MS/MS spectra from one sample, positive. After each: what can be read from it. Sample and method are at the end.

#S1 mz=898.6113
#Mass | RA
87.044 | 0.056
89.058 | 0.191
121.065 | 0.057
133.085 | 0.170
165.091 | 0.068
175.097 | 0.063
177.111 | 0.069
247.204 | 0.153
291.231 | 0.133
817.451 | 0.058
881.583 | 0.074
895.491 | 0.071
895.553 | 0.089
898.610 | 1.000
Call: Ion C45H88NO16+, likely [M+NH4]+ of C45H84O16; structure open. Confidence 0.75. RT 6.3 min.
Assigned peaks: 87.044 C4H7O2+ | 121.065 C8H9O+ | 133.085 C6H13O3+ | 165.091 C10H13O2+ | 175.097 C8H15O4+ | 177.111 C8H17O4+ | 247.204 C17H27O+ | 291.231 C19H31O2+ | 881.583 C45H85O16+ (loss of NH3) | 898.610 C45H88NO16+ (precursor)
Chance of each structure for C45H84O16 [M+NH4]+: CCCCCCCCCc1ccc(OCCOCCOCCOCCOCCOCCOCCOCCOCCOCCOCCOCCOCCOCCOCCO)cc1: 0.19 | CCCCCCC(C)(C)c1ccc(OCCOCCOCCOCCOCCOCCOCCOCCOCCOCCOCCOCCOCCOCCOCCO)cc1: 0.11 | something else: 0.70

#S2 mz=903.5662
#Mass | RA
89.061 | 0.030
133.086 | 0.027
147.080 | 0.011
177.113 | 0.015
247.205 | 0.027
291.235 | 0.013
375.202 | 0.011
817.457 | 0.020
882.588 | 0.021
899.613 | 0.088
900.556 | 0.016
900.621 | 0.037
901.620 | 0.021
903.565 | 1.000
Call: Best ion formula, uncertain: C45H84NaO16+. Another ion of the same compound would help confirm this. RT 6.3 min.

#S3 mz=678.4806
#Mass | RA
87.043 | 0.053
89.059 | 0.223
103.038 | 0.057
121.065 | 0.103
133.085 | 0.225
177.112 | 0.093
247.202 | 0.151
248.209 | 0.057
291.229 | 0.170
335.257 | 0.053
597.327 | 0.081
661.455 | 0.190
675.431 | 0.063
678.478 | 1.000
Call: The ion is C35H68NO11+. This scan alone may not settle the call. RT 6.4 min.

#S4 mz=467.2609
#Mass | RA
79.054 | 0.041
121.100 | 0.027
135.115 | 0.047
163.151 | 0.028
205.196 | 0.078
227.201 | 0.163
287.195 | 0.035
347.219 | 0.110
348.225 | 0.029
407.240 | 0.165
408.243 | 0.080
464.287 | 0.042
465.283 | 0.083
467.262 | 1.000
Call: Best ion formula, uncertain: C23H40NaO8+. This scan alone may not settle the call. Confidence 0.88. RT 6.3 min.
Assigned peaks: 79.054 C6H7+ | 121.100 C9H13+ | 227.201 C14H27O2+ | 347.219 C19H32NaO4+ (loss of C4H8O4) | 407.240 C21H36NaO6+ (loss of C2H4O2) | 467.262 C23H40NaO8+ (precursor)

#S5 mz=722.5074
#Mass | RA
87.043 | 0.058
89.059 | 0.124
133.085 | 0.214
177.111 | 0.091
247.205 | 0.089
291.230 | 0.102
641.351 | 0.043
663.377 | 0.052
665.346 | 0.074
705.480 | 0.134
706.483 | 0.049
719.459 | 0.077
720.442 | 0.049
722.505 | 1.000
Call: Tentatively CCCCCCCCCc1ccc(OCCOCCOCCOCCOCCOCCOCCOCCOCCOCCOCCO)cc1 (C37H68O12, [M+NH4]+). Confidence 0.65. RT 6.4 min.
Assigned peaks: 87.043 C4H7O2+ | 89.059 C4H9O2+ | 133.085 C6H13O3+ | 177.111 C8H17O4+ | 247.205 C17H27O+ | 291.230 C19H31O2+ | 722.505 C37H72NO12+ (precursor)
Chance of each structure for C37H68O12 [M+NH4]+: CCCCCCCCCc1ccc(OCCOCCOCCOCCOCCOCCOCCOCCOCCOCCOCCO)cc1: 0.65 | something else: 0.35

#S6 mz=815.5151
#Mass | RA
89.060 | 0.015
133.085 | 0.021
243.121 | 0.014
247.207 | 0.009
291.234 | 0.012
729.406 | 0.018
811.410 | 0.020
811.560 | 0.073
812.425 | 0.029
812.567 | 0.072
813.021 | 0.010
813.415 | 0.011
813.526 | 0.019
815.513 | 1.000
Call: Best ion formula, uncertain: C41H76NaO14+. Another ion of the same compound would help confirm this. RT 6.3 min.

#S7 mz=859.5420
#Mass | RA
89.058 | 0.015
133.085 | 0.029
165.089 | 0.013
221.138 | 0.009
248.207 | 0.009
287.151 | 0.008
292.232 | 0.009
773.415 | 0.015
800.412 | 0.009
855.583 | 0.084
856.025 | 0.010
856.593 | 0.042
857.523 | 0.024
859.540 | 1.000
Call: Best ion formula, uncertain: C43H80NaO15+. This scan alone may not settle the call. RT 6.3 min.

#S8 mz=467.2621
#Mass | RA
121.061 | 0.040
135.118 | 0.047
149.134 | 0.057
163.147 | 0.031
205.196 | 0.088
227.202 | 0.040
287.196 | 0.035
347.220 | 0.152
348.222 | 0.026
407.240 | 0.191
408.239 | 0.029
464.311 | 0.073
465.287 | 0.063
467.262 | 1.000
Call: Best ion formula, uncertain: C23H40NaO8+. RT 6.3 min.

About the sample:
Organism or sample type: Homo sapiens
MS platform: maXis impact HD
Run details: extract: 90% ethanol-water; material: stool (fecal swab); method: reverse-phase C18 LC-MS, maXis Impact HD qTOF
Title: American Gut Phase 1 - Metabolomics
